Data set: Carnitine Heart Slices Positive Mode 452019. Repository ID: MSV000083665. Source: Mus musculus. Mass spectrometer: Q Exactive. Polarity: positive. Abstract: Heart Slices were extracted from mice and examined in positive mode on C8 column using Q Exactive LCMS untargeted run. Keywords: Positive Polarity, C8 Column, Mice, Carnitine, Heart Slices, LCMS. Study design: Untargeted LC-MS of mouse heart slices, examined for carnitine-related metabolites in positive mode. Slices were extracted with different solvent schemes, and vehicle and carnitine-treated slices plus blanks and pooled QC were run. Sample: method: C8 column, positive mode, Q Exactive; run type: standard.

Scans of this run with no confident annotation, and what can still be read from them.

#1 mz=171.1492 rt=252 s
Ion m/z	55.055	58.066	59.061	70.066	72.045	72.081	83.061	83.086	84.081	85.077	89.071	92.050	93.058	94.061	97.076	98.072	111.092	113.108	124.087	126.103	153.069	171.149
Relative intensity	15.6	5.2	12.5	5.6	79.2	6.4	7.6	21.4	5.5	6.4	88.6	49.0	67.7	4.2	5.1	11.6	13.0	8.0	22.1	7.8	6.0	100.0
label	C4H7+	C3H8N+	C2H7N2+	C4H8N+	C3H6NO+ (loss of C6H13N)	C4H10N+ (loss of C5H9NO)	C4H7N2+ (loss of C5H12O)	C6H11+ (loss of C3H8N2O)	C5H10N+ (loss of C4H9NO)	C4H9N2+ (loss of C5H10O)	C3H9N2O+ (loss of C6H10)	C6H6N+ (loss of C3H13NO)	C6H7N+•	-	C5H9N2+ (loss of C4H10O)	-	C6H11N2+ (loss of C3H8O)	C6H13N2+ (loss of C3H6O)	-	-	-	-
ID: Ion C9H19N2O+, likely [M+H]+ of C9H18N2O; structure open. (p = 0.88).
Structure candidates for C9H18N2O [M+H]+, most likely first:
3-Cyclohexyl-1,1-dimethylurea, CN(C)C(=O)NC1CCCCC1: 0.35
none of these: 0.65

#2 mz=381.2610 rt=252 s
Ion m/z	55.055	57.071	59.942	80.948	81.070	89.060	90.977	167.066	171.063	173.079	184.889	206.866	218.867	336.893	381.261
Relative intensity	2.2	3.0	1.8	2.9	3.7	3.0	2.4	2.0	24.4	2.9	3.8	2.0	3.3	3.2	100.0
label	C4H7+	C4H9+	-	-	C6H9+	-	-	-	C6H12NaO4+	C6H14NaO4+	-	-	-	-	precursor
ID: Tentative composition C20H38NaO5+. (p = 0.51)

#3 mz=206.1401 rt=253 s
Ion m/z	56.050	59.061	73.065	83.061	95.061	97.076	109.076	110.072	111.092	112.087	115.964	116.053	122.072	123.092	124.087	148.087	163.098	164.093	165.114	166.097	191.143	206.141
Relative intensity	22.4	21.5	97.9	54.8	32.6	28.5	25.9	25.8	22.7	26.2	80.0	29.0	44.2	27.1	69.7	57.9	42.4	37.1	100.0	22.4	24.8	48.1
label	C3H6N+	C2H7N2+	-	C4H7N2+	C5H7N2+	C5H9N2+	C6H9N2+ (loss of C4H7N3)	C5H8N3+ (loss of C5H8N2)	C6H11N2+ (loss of C4H5N3)	C5H10N3+ (loss of C5H6N2)	-	-	C6H8N3+ (loss of C4H8N2)	C7H11N2+ (loss of C3H5N3)	C6H10N3+ (loss of C4H6N2)	C8H10N3+ (loss of C2H6N2)	C8H11N4+ (loss of C2H5N)	C7H10N5+ (loss of C3H6)	C8H13N4+ (loss of C2H3N)	-	-	precursor
ID: Ion formula C10H16N5+; adduct and structure open. This scan alone may not settle the call. (p = 0.94)
